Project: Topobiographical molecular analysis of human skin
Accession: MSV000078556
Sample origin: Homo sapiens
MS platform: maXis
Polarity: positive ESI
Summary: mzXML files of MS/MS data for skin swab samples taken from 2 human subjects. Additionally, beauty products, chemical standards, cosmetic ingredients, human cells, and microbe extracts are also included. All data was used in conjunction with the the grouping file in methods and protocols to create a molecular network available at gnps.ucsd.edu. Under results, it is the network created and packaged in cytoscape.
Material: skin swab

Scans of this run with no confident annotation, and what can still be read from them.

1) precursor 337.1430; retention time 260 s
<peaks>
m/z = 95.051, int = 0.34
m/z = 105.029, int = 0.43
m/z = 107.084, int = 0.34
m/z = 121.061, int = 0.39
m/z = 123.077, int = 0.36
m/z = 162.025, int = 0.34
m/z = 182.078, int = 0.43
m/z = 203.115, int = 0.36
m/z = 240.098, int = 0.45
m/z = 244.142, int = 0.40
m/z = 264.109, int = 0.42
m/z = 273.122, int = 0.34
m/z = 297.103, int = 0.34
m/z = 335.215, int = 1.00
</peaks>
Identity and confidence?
The ion is C19H22NaO4+. This ion alone may not settle the call.

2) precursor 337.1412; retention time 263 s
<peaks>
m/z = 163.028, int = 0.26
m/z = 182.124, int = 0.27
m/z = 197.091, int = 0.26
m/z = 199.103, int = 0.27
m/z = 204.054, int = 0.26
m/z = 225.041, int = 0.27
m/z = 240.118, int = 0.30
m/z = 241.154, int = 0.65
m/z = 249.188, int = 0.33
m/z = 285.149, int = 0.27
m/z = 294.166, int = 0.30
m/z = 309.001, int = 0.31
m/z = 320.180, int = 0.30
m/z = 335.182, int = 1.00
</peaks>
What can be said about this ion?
Tentative composition C19H22NaO4+. This ion alone may not settle the call.

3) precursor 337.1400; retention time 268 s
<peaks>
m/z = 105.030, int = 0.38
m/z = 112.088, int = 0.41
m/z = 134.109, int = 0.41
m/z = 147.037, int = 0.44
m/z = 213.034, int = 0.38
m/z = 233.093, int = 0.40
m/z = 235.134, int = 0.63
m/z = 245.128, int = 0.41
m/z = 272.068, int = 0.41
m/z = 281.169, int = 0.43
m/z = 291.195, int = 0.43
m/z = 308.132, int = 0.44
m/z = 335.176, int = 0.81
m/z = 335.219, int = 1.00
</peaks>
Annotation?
Tentative composition C19H22NaO4+. This ion alone may not settle the call.

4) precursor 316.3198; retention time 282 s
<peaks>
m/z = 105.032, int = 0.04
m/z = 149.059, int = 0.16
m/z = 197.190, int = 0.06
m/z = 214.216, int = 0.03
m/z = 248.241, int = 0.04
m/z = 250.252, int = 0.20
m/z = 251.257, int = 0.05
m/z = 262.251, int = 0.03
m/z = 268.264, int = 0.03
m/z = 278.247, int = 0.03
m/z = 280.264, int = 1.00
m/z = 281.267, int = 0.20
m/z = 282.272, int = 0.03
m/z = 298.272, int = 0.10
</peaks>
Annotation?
Tentative composition C19H42NO2+. A better scan would help confirm this. Some main peaks are unassigned, so the spectrum may be mixed.

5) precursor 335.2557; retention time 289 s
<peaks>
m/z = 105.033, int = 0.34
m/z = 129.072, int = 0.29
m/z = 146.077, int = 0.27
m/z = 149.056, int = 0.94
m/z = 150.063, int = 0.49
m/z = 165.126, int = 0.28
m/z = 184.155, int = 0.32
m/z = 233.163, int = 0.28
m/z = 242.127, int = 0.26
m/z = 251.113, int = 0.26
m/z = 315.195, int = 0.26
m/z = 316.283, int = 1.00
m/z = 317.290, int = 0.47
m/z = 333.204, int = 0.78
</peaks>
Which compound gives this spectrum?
Tentative composition C19H36NaO3+. This ion alone may not settle the call.

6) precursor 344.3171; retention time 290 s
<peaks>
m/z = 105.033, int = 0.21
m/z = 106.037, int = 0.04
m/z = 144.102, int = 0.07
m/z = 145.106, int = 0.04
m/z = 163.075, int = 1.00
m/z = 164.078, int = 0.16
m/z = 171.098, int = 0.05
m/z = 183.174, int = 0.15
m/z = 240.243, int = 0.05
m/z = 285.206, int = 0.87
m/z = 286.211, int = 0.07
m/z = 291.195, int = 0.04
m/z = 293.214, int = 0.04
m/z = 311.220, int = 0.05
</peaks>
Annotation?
Tentative composition C20H42NO3+. A better scan would help confirm this.

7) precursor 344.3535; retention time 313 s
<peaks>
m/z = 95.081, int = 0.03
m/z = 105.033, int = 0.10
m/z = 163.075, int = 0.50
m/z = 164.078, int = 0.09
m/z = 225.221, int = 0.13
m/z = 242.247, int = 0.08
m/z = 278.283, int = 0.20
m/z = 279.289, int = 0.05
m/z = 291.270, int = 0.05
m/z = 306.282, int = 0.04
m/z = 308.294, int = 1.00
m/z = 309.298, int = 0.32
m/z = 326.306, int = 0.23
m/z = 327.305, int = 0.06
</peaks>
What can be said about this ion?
Tentative composition C21H46NO2+. A better scan would help confirm this. Some main peaks are unassigned, so the spectrum may be mixed.

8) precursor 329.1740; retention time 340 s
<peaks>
m/z = 105.033, int = 0.17, ann = C7H5O+
m/z = 119.049, int = 0.23, ann = C8H7O+
m/z = 149.060, int = 1.00, ann = C9H9O2+ (C11H16O2 lost)
m/z = 155.041, int = 0.05
m/z = 163.076, int = 0.32, ann = C10H11O2+ (C10H14O2 lost)
m/z = 164.082, int = 0.15
m/z = 209.155, int = 0.05, ann = C13H21O2+ (C7H4O2 lost)
m/z = 219.216, int = 0.04
m/z = 252.107, int = 0.05
m/z = 279.238, int = 0.06
m/z = 288.145, int = 0.05
m/z = 289.175, int = 0.04
m/z = 295.234, int = 0.07
m/z = 305.267, int = 0.05
</peaks>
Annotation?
Tentative composition C20H25O4+. A better scan would help confirm this.

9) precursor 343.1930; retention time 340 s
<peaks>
m/z = 105.034, int = 0.61, ann = C7H5O+
m/z = 106.036, int = 0.13
m/z = 119.048, int = 0.08, ann = C8H7O+
m/z = 149.028, int = 0.07
m/z = 149.059, int = 0.26, ann = C9H9O2+ (C12H18O2 lost)
m/z = 163.074, int = 1.00, ann = C10H11O2+ (C11H16O2 lost)
m/z = 164.075, int = 0.12
m/z = 171.110, int = 0.07
m/z = 177.092, int = 0.06, ann = C11H13O2+ (C10H14O2 lost)
m/z = 207.210, int = 0.06
m/z = 240.236, int = 0.06
m/z = 245.147, int = 0.09
m/z = 313.224, int = 0.07
m/z = 326.263, int = 0.08
</peaks>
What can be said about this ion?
Tentative composition C21H27O4+. A better scan would help confirm this.

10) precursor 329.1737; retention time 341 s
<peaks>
m/z = 91.054, int = 0.07, ann = C7H7+
m/z = 105.032, int = 0.33, ann = C7H5O+
m/z = 119.047, int = 0.18, ann = C8H7O+
m/z = 119.085, int = 0.07, ann = C9H11+
m/z = 123.115, int = 0.08, ann = C9H15+
m/z = 149.059, int = 1.00, ann = C9H9O2+ (C11H16O2 lost)
m/z = 150.063, int = 0.16
m/z = 163.074, int = 0.62, ann = C10H11O2+ (C10H14O2 lost)
m/z = 187.024, int = 0.09
m/z = 215.149, int = 0.07
m/z = 235.202, int = 0.07
m/z = 253.083, int = 0.10
m/z = 295.751, int = 0.08
m/z = 327.193, int = 0.11
</peaks>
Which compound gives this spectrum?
Tentative composition C20H25O4+.

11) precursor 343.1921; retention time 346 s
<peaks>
m/z = 105.033, int = 0.75, ann = C7H5O+
m/z = 120.089, int = 0.08
m/z = 135.082, int = 0.08
m/z = 139.112, int = 0.07, ann = C9H15O+
m/z = 153.094, int = 0.08
m/z = 163.075, int = 1.00, ann = C10H11O2+ (C11H16O2 lost)
m/z = 164.078, int = 0.20
m/z = 165.084, int = 0.15
m/z = 166.168, int = 0.07
m/z = 213.182, int = 0.11
m/z = 229.158, int = 0.07, ann = C16H21O+ (C5H6O3 lost)
m/z = 241.120, int = 0.08, ann = C16H17O2+ (C5H10O2 lost)
m/z = 327.216, int = 0.07
m/z = 341.355, int = 0.10
</peaks>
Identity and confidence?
Tentative composition C21H27O4+. A better scan would help confirm this.

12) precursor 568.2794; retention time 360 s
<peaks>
m/z = 105.033, int = 0.24, ann = C7H5O+
m/z = 106.038, int = 0.04
m/z = 149.060, int = 1.00, ann = C9H9O2+
m/z = 150.064, int = 0.06
m/z = 165.094, int = 0.02
m/z = 193.085, int = 0.59, ann = C11H13O3+
m/z = 194.088, int = 0.08
m/z = 267.165, int = 0.02
m/z = 295.071, int = 0.03
m/z = 341.102, int = 0.43, ann = C12H21O11+
m/z = 342.105, int = 0.12
m/z = 343.105, int = 0.02
m/z = 385.128, int = 0.08
m/z = 551.190, int = 0.03
</peaks>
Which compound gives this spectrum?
Tentative composition C28H42NO11+.

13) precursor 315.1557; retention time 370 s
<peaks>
m/z = 97.070, int = 0.04
m/z = 105.034, int = 0.32, ann = C7H5O+
m/z = 105.072, int = 0.03
m/z = 111.115, int = 0.03
m/z = 125.059, int = 0.04
m/z = 149.059, int = 1.00, ann = C9H9O2+ (C10H14O2 lost)
m/z = 150.063, int = 0.16
m/z = 161.130, int = 0.03
m/z = 183.083, int = 0.03
m/z = 229.164, int = 0.03
m/z = 245.223, int = 0.03
m/z = 246.141, int = 0.04
m/z = 263.235, int = 0.05
m/z = 293.029, int = 0.03
</peaks>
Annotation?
Tentative composition C19H23O4+.

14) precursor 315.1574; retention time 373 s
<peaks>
m/z = 91.054, int = 0.08, ann = C7H7+
m/z = 105.033, int = 0.39, ann = C7H5O+
m/z = 109.102, int = 0.05, ann = C8H13+
m/z = 111.115, int = 0.04, ann = C8H15+
m/z = 131.084, int = 0.05, ann = C10H11+ (C7H13NaO4 lost)
m/z = 149.023, int = 0.17, ann = C8H5O3+ (C9H19NaO lost)
m/z = 149.059, int = 1.00, ann = C9H9O2+ (C8H15NaO2 lost)
m/z = 150.061, int = 0.13
m/z = 150.083, int = 0.04
m/z = 151.030, int = 0.05
m/z = 159.946, int = 0.05
m/z = 195.100, int = 0.05
m/z = 257.224, int = 0.04
m/z = 279.234, int = 0.07
</peaks>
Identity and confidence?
Tentative composition C17H24NaO4+.
Ranked candidates for C17H24O4 [M+Na]+: 2-octanoyloxyethyl benzoate, CCCCCCCC(=O)OCCOC(=O)c1ccccc1, p=0.19; 2-(2-ethylhexanoyloxy)ethyl benzoate, CCCCC(CC)C(=O)OCCOC(=O)c1ccccc1, p=0.05; other, p=0.76

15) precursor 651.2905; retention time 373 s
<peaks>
m/z = 126.100, int = 0.04
m/z = 143.112, int = 0.04
m/z = 247.137, int = 0.05
m/z = 311.152, int = 0.04
m/z = 319.192, int = 0.05, ann = C19H27O4+
m/z = 337.104, int = 1.00
m/z = 337.203, int = 0.05, ann = C19H29O5+
m/z = 338.107, int = 0.21
m/z = 339.113, int = 0.13
m/z = 365.137, int = 0.05
m/z = 497.292, int = 0.04
m/z = 557.092, int = 0.04
m/z = 618.391, int = 0.04
m/z = 649.432, int = 0.05
</peaks>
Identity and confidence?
Tentative composition C38H44NaO8+. Class: Benzene and substituted derivatives. This ion alone may not settle the call.

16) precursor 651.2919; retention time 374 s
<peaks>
m/z = 103.054, int = 0.05, ann = C8H7+
m/z = 105.033, int = 0.06, ann = C7H5O+
m/z = 117.069, int = 0.05, ann = C9H9+
m/z = 261.180, int = 0.05, ann = C15H26NaO2+
m/z = 264.156, int = 0.09
m/z = 273.165, int = 0.05
m/z = 294.167, int = 0.07
m/z = 310.009, int = 0.05
m/z = 337.104, int = 1.00
m/z = 337.233, int = 0.05
m/z = 338.108, int = 0.32
m/z = 339.111, int = 0.11
m/z = 365.132, int = 0.06
m/z = 414.703, int = 0.05
</peaks>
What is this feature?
Tentative composition C38H44NaO8+. Class: Benzene and substituted derivatives. This ion alone may not settle the call.

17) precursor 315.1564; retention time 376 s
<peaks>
m/z = 105.034, int = 0.42, ann = C7H5O+
m/z = 106.035, int = 0.06
m/z = 149.060, int = 1.00, ann = C9H9O2+ (C10H14O2 lost)
m/z = 150.062, int = 0.35
m/z = 191.081, int = 0.06
m/z = 229.074, int = 0.09
m/z = 245.223, int = 0.06
m/z = 249.032, int = 0.05
m/z = 257.160, int = 0.05
m/z = 280.234, int = 0.09
m/z = 285.065, int = 0.07
m/z = 311.867, int = 0.05
m/z = 313.273, int = 0.05
m/z = 313.315, int = 0.05
</peaks>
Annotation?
Tentative composition C19H23O4+. A better scan would help confirm this.

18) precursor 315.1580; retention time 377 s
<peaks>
m/z = 104.894, int = 0.05
m/z = 105.033, int = 0.35, ann = C7H5O+
m/z = 106.037, int = 0.08
m/z = 123.082, int = 0.05
m/z = 133.100, int = 0.04, ann = C10H13+ (C9H10O4 lost)
m/z = 149.059, int = 1.00, ann = C9H9O2+ (C10H14O2 lost)
m/z = 150.063, int = 0.22
m/z = 200.089, int = 0.05
m/z = 211.973, int = 0.04
m/z = 241.197, int = 0.07
m/z = 253.080, int = 0.05
m/z = 267.054, int = 0.05
m/z = 285.069, int = 0.05
m/z = 288.010, int = 0.05
</peaks>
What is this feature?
Tentative composition C19H23O4+. A better scan would help confirm this.

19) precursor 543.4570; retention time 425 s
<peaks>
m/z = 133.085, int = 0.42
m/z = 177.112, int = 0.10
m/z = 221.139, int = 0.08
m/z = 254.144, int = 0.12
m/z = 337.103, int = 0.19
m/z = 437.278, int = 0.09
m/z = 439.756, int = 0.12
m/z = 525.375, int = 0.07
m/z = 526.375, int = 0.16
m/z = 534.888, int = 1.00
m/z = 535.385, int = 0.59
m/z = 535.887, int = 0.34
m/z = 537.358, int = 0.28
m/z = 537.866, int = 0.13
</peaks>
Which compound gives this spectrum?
Tentative composition C27H63N2O8+. This ion alone may not settle the call.

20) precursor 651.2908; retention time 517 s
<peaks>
m/z = 110.099, int = 0.04
m/z = 191.114, int = 0.04
m/z = 203.157, int = 0.04
m/z = 285.186, int = 0.04, ann = C19H25O2+
m/z = 337.104, int = 1.00
m/z = 338.106, int = 0.28
m/z = 339.114, int = 0.04
m/z = 340.104, int = 0.04
m/z = 485.337, int = 0.04
m/z = 517.376, int = 0.04
m/z = 615.473, int = 0.05
m/z = 648.447, int = 0.04
m/z = 648.588, int = 0.04
m/z = 649.464, int = 0.08
</peaks>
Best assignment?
Tentative composition C38H44NaO8+. This ion alone may not settle the call.

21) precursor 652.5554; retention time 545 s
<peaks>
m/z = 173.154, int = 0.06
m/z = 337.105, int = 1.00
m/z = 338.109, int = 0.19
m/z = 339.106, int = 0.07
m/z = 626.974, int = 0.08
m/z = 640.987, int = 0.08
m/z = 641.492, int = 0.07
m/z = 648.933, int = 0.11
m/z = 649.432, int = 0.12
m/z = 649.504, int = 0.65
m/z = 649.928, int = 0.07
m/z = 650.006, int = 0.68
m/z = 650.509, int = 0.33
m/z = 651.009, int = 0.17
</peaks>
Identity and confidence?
Tentative composition C39H74NO6+. This ion alone may not settle the call.
